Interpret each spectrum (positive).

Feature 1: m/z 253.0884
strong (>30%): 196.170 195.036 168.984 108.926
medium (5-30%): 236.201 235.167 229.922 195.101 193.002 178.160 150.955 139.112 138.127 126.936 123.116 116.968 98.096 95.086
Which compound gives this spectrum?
Low-mass fragments fit 139.112 C9H15O+, 123.116 C9H15+, 95.086 C7H11+. No confident formula. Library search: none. RT = 26.4 min

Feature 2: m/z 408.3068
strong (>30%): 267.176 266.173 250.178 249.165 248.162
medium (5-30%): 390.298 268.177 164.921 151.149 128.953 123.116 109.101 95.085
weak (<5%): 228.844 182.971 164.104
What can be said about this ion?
Neutral losses: H2O to 390.298. Low-mass fragments fit 151.149 C11H19+, 123.116 C9H15+, 109.101 C8H13+, 95.085 C7H11+. No confident formula. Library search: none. RT = 26.2 min

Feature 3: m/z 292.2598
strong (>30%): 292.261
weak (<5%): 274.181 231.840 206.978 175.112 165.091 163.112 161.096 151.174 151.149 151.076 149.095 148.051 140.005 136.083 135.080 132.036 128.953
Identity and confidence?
Best ion formula, uncertain: C17H35NNaO+. Another ion of the same compound would help confirm this. RT = 24.6 min

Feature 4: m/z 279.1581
strong (>30%): 149.023 [C8H5O3+]
medium (5-30%): 261.219 250.103 201.046 190.804 183.057 153.090 [C9H13O2+] 139.111 [C9H15O+] 137.132 [C10H17+] 135.117 [C10H15+] 123.117 [C9H15+] 121.101 [C9H13+] 111.117 [C8H15+] 111.080 [C7H11O+] 109.101 [C8H13+] 107.086 [C8H11+] 97.065 [C6H9O+] 95.085 [C7H11+]
Identity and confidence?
C16H23O4+; most likely C16H22O4 as [M+H]+. No structure assigned. Likely class: Benzene and substituted derivatives. Estimated probability 1.00. RT = 26.9 min.
Structure candidates for C16H22O4 [M+H]+, most likely first: Dibutyl phthalate, CCCCOC(=O)c1ccccc1C(=O)OCCCC 0.20; Diisobutyl phthalate, CC(C)COC(=O)c1ccccc1C(=O)OCC(C)C 0.12; MEHP, CCCCC(CC)COC(=O)c1ccccc1C(=O)O 0.04; di-sec-butyl phthalate, CCC(C)OC(=O)c1ccccc1C(=O)OC(C)CC 0.04; Di-tert-butyl phthalate, CC(C)(C)OC(=O)c1ccccc1C(=O)OC(C)(C)C 0.03; none of these 0.57

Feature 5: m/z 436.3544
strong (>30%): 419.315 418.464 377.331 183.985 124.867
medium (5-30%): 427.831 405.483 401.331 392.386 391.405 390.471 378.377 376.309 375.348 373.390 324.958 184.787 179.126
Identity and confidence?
Composition C23H51NO4P+; not identified further. A better scan would help confirm this. RT = 24.4 min

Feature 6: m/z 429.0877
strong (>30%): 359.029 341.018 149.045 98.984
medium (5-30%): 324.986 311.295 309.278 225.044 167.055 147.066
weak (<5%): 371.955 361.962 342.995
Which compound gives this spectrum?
Reads as siloxane background ion. Estimated probability 0.95. RT = 27.3 min

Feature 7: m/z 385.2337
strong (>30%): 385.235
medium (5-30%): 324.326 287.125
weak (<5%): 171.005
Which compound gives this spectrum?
Composition C22H34NaO4+; not identified further. RT = 26.4 min

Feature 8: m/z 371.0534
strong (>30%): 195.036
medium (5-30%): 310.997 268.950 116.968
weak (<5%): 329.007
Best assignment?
Reads as metal adduct ion. Estimated probability 0.78. RT = 27.0 min

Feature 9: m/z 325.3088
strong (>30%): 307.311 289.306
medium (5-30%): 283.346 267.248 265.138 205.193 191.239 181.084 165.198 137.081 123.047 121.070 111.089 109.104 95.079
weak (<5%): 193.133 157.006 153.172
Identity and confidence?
Composition C21H41O2+; not identified further. A better scan would help confirm this. Some main peaks are unassigned, so the spectrum may be mixed. RT = 26.8 min

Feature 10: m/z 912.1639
strong (>30%): 825.535 340.005
medium (5-30%): 851.644 824.525 521.297 301.211 283.020 184.074 153.127 135.117 [C10H15+]
weak (<5%): 808.213 463.215
Best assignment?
Tentatively 3-Hydroxy-3-methylglutaryl-CoA, CC(O)(CC(=O)O)CC(=O)SCCNC(=O)CCNC(=O)C(O)C(C)(C)COP(=O)(O)OP(=O)(O)OCC1OC(n2cnc3c(N)ncnc32)C(O)C1OP(=O)(O)O or a related isomer (C27H44N7O20P3S, [M+H]+). A better scan would help confirm this. Estimated probability 0.67. RT = 24.4 min.
Structure candidates for C27H44N7O20P3S [M+H]+, most likely first: 3-Hydroxy-3-methylglutaryl-CoA, CC(O)(CC(=O)O)CC(=O)SCCNC(=O)CCNC(=O)C(O)C(C)(C)COP(=O)(O)OP(=O)(O)OCC1OC(n2cnc3c(N)ncnc32)C(O)C1OP(=O)(O)O 0.35; 3-Hydroxyadipyl-CoA, CC(C)(COP(=O)(O)OP(=O)(O)OCC1OC(n2cnc3c(N)ncnc32)C(O)C1OP(=O)(O)O)C(O)C(=O)NCCC(=O)NCCSC(=O)CC(O)CCC(=O)O 0.06; 2-hydroxyadipoyl-CoA, CC(C)(COP(=O)(O)OP(=O)(O)OCC1OC(n2cnc3c(N)ncnc32)C(O)C1OP(=O)(O)O)C(O)C(=O)NCCC(=O)NCCSC(=O)C(O)CCCC(=O)O 0.03; none of these 0.56

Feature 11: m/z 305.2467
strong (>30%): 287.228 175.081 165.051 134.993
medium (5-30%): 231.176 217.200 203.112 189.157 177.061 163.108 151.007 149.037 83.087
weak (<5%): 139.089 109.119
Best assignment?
Composition C20H33O2+; not identified further. A better scan would help confirm this. Some main peaks are unassigned, so the spectrum may be mixed. RT = 25.5 min

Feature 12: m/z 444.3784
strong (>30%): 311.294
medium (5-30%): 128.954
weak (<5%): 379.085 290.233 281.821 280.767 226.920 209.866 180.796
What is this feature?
Candidate ion formulas, none certain: C24H50N3O4+ 0.20. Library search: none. RT = 26.1 min

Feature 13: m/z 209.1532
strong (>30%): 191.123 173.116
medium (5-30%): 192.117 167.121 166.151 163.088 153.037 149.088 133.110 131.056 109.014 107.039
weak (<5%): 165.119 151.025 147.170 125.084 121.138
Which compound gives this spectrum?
Composition C13H21O2+; not identified further. A better scan would help confirm this. Some main peaks are unassigned, so the spectrum may be mixed. RT = 26.3 min

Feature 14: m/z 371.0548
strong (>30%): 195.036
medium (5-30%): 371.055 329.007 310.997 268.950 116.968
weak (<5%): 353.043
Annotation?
Reads as metal adduct ion. Estimated probability 0.78. RT = 26.0 min

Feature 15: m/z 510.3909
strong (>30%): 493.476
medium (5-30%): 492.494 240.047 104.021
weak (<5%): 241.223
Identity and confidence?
Composition C26H57NO6P+; not identified further. A better scan would help confirm this. Some main peaks are unassigned, so the spectrum may be mixed. RT = 25.6 min

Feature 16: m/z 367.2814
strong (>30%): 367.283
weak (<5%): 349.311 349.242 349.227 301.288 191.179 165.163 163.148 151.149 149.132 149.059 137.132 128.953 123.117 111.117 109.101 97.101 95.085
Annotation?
Low-mass fragments fit 165.163 C12H21+, 163.148 C12H19+, 151.149 C11H19+, 149.132 C11H17+, 137.132 C10H17+, 123.117 C9H15+, 111.117 C8H15+, 109.101 C8H13+, 97.101 C7H13+, 95.085 C7H11+. Candidate ion formulas, none certain: C22H39O4+ 0.24. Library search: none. RT = 27.2 min

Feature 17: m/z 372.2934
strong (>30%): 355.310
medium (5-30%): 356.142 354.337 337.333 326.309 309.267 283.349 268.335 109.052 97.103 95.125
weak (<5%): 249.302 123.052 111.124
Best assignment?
Composition C21H42NO2S+; not identified further. A better scan would help confirm this. Some main peaks are unassigned, so the spectrum may be mixed. RT = 25.9 min

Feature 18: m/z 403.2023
strong (>30%): 403.203 [precursor] 347.141 [C19H24O4P+ loss of C4H8]
medium (5-30%): 291.078 [C15H16O4P+]
weak (<5%): 283.263
What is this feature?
Best ion formula, uncertain: C23H32O4P+. Estimated probability 0.67. RT = 26.7 min.
Structure candidates for C23H31O4P [M+H]+, most likely first: Cc1cc2c(c(C(C)(C)C)c1)OP(=O)(O)Oc1c(cc(C)cc1C(C)(C)C)C2 0.46; none of these 0.54

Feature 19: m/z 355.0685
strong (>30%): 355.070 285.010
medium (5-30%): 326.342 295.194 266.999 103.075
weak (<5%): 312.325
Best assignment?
Reads as siloxane background ion. Estimated probability 0.95. RT = 24.8 min

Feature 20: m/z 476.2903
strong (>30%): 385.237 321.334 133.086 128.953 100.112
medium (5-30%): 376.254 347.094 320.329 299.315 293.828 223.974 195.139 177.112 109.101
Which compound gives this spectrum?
Low-mass fragments fit 133.086 C6H13O3+, 109.101 C8H13+, 100.112 C6H14N+. Commonly read as 133.086 (polyethylene glycol unit), though other structures fit. No confident formula. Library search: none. RT = 27.1 min

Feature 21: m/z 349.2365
strong (>30%): 149.023 [C8H5O3+]
medium (5-30%): 331.302 331.252 291.268 220.831 163.149 [C12H19+] 153.091 [C9H13O2+] 151.149 [C11H19+] 149.133 [C11H17+] 137.133 [C10H17+] 135.117 [C10H15+] 123.117 [C9H15+] 123.080 [C8H11O+] 121.101 [C9H13+] 109.101 [C8H13+] 107.085 [C8H11+] 99.081 [C6H11O+] 95.085 [C7H11+]
Best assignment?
C21H33O4+; most likely C21H32O4 as [M+H]+. No structure assigned. Estimated probability 0.85. RT = 24.3 min

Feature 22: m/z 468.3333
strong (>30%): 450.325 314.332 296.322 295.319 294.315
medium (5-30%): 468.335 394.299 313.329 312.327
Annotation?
Best ion formula, uncertain: C23H49NO6P+. The selected precursor is its M+2 isotope peak. RT = 26.3 min

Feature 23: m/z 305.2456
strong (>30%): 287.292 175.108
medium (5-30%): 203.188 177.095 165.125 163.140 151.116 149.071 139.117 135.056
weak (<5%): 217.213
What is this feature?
Composition C20H33O2+; not identified further. A better scan would help confirm this. Some main peaks are unassigned, so the spectrum may be mixed. RT = 26.6 min

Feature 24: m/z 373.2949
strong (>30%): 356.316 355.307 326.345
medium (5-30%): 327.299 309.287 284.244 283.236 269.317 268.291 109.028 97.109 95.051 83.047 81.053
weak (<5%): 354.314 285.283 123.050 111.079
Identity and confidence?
Composition C21H42NO2S+; not identified further. The selected precursor is its M+1 isotope peak. RT = 25.9 min

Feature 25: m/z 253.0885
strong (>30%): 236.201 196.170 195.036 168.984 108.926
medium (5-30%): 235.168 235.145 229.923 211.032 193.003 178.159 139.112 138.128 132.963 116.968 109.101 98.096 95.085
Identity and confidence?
Low-mass fragments fit 139.112 C9H15O+, 109.101 C8H13+, 95.085 C7H11+. No confident formula. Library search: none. RT = 25.3 min

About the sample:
Organism: Homo sapiens
Acquired on: LTQ Orbitrap Velos
Material: Calu-3 2B4 cells
Time: 0 hours
Treatment: MERS-CoV delta4b mutant infection
Method: lipidomics, positive mode
Dataset: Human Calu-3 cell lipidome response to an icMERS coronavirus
